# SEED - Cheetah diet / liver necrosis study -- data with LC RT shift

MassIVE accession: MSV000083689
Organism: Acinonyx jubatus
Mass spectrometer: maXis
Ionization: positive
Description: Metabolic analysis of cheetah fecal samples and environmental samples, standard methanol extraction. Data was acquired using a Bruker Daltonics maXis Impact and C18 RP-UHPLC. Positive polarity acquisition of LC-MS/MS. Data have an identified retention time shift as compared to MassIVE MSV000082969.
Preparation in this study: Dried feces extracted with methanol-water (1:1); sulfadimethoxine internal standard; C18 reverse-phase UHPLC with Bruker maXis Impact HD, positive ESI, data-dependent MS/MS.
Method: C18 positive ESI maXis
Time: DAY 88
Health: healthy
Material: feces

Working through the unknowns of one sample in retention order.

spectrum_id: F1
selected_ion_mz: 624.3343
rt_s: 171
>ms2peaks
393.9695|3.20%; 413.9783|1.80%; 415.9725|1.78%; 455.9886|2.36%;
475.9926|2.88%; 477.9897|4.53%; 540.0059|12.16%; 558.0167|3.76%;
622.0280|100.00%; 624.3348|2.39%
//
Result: Best ion formula, uncertain: C26H47N7NaO9+. This ion alone may not settle the call. Some main peaks are unassigned, so the spectrum may be mixed.

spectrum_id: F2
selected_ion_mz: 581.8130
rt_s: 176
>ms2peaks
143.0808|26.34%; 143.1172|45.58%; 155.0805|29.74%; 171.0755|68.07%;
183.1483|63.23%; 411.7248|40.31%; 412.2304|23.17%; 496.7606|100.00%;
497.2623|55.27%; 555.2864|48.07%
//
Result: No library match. No formula scored well. Low-mass fragments fit 171.0755 C7H11N2O3+, 143.0808 C6H11N2O2+.

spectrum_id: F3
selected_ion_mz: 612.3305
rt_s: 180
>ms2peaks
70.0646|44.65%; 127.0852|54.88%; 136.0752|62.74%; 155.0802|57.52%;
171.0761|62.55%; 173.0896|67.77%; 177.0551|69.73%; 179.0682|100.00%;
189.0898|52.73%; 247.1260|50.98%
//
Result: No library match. No formula scored well. Low-mass fragments fit 171.0761 C7H11N2O3+, 136.0752 C8H10NO+, 70.0646 C4H8N+.

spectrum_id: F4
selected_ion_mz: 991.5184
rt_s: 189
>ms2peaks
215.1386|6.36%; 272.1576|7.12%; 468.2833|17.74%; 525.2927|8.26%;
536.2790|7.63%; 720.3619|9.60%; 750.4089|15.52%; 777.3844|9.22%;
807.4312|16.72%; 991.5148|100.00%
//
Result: C42H72N12NaO14+; most likely C21H36N6O7 as [2M+Na]+. No structure assigned. This ion alone may not settle the call. Estimated probability 0.71.
Fragment ions: 991.5148: C42H72N12NaO14+ (precursor) | 215.1386: C10H19N2O3+

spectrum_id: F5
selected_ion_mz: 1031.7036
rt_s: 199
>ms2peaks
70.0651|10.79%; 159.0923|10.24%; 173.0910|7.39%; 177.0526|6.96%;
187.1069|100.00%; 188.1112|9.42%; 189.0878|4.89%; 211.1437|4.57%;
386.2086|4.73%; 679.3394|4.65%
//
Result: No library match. No formula scored well. Low-mass fragments fit 173.0910 C7H13N2O3+, 70.0651 C4H8N+.

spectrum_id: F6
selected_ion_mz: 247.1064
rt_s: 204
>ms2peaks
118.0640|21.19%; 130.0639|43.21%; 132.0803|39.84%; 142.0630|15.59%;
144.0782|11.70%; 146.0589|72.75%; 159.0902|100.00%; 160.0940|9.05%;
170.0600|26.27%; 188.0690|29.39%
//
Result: Best ion formula, uncertain: C13H15N2O3+. This ion alone may not settle the call. Estimated probability 0.74.
Fragment ions: 170.0600: C11H8NO+ (C2H7NO2 lost) | 146.0589: C9H8NO+ | 132.0803: C9H10N+ | 130.0639: C9H8N+ | 118.0640: C8H8N+

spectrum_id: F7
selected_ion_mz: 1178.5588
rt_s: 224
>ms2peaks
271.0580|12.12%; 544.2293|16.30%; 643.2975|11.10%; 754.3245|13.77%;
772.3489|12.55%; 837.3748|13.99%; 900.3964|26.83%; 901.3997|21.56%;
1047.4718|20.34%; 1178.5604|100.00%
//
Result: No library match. No formula scored well.

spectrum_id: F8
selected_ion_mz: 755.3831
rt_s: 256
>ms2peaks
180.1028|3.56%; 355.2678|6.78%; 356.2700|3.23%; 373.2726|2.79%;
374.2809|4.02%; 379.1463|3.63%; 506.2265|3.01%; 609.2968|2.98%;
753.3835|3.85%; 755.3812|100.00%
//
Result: Ion formula C36H60NaO15+; adduct and structure open. This ion alone may not settle the call.

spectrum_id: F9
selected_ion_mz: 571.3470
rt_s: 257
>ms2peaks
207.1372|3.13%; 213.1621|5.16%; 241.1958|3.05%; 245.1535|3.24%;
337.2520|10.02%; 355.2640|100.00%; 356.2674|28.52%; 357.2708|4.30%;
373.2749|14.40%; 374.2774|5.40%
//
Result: Ion formula C30H51O10+; adduct and structure open. This scan alone may not settle the call. Some main peaks are unassigned, so the spectrum may be mixed.

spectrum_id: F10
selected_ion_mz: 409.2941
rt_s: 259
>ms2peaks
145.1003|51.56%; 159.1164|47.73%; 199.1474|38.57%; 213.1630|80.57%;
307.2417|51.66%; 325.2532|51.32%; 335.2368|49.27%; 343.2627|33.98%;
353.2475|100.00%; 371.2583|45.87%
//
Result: Best ion formula, uncertain: C24H41O5+. Estimated probability 0.80.
Fragment ions: 343.2627: C23H35O2+ (CH6O3 lost) | 325.2532: C23H33O+ (CH8O4 lost) | 307.2417: C23H31+ | 213.1630: C16H21+ | 199.1474: C15H19+ | 159.1164: C12H15+ | 145.1003: C11H13+

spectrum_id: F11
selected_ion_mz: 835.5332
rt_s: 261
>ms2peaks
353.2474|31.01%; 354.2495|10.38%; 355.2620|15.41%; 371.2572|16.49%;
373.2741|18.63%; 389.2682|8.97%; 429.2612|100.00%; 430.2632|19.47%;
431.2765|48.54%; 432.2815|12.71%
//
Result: Best ion formula, uncertain: C48H76NaO10+. Estimated probability 0.85.
Fragment ions: 389.2682: C24H37O4+ | 373.2741: C24H37O3+ | 371.2572: C24H35O3+ | 355.2620: C24H35O2+ | 353.2474: C24H33O2+

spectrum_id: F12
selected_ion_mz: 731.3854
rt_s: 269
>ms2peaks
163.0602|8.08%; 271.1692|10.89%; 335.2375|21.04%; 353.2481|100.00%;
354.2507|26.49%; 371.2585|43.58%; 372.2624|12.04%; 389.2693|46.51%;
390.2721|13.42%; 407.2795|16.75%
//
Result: C36H59O15+; most likely C36H58O15 as [M+H]+. No structure assigned. Class: Steroids and steroid derivatives. Estimated probability 0.82.
Ranked candidates for C36H58O15 [M+H]+: CC(CCC(=O)O)C1CCC2C3C(O)CC4CC(OC5OC(CO)C(OC6OC(CO)C(O)C(O)C6O)C(O)C5O)CCC4(C)C3CC(=O)C12C (in silico) 0.07 | CC(CCC(=O)OC1OC(COC2OC(CO)C(O)C(O)C2O)C(O)C(O)C1O)C1CCC2C3C(=O)CC4CC(O)CCC4(C)C3CC(O)C12C (in silico) 0.04 | other 0.89
Fragment ions: 407.2795: C24H39O5+ | 389.2693: C24H37O4+ | 371.2585: C24H35O3+ | 353.2481: C24H33O2+ | 335.2375: C24H31O+ | 271.1692: C18H23O2+ | 163.0602: C6H11O5+

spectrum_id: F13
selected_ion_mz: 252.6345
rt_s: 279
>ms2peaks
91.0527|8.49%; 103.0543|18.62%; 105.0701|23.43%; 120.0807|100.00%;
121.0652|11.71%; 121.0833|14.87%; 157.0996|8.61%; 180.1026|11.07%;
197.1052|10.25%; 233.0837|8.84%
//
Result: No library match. No formula scored well.

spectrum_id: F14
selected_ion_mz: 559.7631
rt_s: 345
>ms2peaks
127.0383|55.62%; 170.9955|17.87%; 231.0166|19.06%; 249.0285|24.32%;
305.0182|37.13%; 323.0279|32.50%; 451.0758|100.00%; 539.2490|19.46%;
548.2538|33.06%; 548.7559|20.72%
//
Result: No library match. No formula scored well.

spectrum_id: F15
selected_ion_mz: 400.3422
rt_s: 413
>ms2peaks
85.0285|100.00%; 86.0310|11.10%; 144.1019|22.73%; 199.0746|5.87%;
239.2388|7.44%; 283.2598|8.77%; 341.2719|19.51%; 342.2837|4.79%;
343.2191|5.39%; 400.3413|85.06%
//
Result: Ion formula C23H46NO4+; adduct and structure open. This scan alone may not settle the call. Estimated probability 0.97.
Fragment ions: 400.3413: C23H46NO4+ (precursor) | 144.1019: C7H14NO2+ | 85.0285: C4H5O2+

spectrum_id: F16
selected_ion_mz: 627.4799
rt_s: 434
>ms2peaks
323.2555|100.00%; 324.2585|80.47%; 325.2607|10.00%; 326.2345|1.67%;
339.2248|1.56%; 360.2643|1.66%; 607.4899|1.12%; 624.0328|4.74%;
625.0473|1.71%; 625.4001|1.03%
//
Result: Ion formula C34H68NaO8+; adduct and structure open. This scan alone may not settle the call. Estimated probability 0.97.
Fragment ions: 323.2555: C18H36NaO3+
